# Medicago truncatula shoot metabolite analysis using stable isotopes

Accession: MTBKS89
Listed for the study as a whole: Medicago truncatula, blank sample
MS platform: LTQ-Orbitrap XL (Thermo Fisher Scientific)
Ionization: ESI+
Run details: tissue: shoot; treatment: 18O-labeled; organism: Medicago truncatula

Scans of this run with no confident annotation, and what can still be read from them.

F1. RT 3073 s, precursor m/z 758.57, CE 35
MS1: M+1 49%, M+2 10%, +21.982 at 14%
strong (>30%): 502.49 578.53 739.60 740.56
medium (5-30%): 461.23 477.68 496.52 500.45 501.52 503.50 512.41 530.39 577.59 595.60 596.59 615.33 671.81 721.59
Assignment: Ion formula probably C42H81NO8P+. The call may need more than this one scan. Confidence 0.76.

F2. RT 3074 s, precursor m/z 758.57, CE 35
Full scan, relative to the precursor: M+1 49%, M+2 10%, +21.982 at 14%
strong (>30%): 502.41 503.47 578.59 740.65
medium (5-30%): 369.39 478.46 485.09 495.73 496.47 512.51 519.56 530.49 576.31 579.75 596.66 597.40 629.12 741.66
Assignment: Ion formula probably C42H81NO8P+. The call may need more than this one scan.

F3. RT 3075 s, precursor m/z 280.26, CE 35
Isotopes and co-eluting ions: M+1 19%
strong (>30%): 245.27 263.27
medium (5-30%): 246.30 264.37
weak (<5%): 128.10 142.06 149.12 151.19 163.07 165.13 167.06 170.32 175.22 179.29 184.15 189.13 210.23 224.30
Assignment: Ion formula probably C18H34NO+. The call may need more than this one scan.

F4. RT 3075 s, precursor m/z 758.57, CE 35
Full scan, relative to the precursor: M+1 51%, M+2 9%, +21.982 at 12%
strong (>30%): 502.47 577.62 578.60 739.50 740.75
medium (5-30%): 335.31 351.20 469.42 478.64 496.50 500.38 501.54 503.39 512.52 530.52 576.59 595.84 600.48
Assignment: Ion formula probably C42H81NO8P+. The call may need more than this one scan. Confidence 0.66.

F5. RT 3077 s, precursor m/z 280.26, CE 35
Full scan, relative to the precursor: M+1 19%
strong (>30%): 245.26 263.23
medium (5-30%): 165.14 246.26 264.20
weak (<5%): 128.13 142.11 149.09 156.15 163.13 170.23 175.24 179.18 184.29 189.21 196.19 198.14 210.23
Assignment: Ion formula probably C18H34NO+. The call may need more than this one scan.

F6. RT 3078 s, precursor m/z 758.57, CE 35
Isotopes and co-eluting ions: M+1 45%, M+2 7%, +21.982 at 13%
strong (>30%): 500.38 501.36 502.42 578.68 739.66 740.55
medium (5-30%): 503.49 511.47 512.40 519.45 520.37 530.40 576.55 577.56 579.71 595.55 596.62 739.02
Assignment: Ion formula probably C42H81NO8P+. The call may need more than this one scan. Confidence 0.66.

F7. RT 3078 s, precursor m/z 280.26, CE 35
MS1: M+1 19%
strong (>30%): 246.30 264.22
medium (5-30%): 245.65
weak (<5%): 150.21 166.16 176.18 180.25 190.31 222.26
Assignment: Ion formula probably C18H34NO+. The call may need more than this one scan.

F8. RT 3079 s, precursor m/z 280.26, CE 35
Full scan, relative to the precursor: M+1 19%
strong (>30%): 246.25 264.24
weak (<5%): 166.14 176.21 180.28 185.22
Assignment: Ion formula probably C18H34NO+. The call may need more than this one scan.

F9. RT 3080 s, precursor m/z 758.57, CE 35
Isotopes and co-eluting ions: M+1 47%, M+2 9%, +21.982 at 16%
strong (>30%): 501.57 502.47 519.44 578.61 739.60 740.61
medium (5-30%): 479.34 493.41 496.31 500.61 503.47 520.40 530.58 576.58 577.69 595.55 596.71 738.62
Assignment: Ion formula probably C42H81NO8P+. The call may need more than this one scan.

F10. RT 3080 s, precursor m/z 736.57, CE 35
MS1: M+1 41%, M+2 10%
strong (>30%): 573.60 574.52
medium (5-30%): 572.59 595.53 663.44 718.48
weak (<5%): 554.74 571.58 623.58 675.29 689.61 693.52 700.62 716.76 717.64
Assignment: Ion formula probably C43H78NO8+. The call may need more than this one scan. Confidence 0.60.

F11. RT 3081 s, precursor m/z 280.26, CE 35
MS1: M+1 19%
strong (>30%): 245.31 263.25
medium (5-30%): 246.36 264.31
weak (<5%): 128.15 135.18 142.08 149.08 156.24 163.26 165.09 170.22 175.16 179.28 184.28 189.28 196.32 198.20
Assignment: Ion formula probably C18H34NO+. The call may need more than this one scan.

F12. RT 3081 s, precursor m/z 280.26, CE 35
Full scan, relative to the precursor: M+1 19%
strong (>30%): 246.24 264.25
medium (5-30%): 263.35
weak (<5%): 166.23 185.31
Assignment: Ion formula probably C18H34NO+. The call may need more than this one scan.

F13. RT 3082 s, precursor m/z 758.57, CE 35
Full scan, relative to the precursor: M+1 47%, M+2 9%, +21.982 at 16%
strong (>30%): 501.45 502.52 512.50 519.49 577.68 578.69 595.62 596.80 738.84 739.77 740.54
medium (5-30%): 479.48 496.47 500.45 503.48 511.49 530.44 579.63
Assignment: Ion formula probably C42H81NO8P+. The call may need more than this one scan.

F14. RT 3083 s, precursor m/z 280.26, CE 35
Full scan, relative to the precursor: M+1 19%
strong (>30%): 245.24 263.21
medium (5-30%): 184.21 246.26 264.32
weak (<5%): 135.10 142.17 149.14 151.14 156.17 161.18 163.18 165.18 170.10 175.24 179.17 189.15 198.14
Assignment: Ion formula probably C18H34NO+. The call may need more than this one scan.

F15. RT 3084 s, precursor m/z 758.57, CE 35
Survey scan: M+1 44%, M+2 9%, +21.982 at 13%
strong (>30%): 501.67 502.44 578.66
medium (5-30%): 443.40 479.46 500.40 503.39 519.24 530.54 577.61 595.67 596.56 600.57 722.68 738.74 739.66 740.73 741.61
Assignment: Ion formula probably C42H81NO8P+. The call may need more than this one scan.
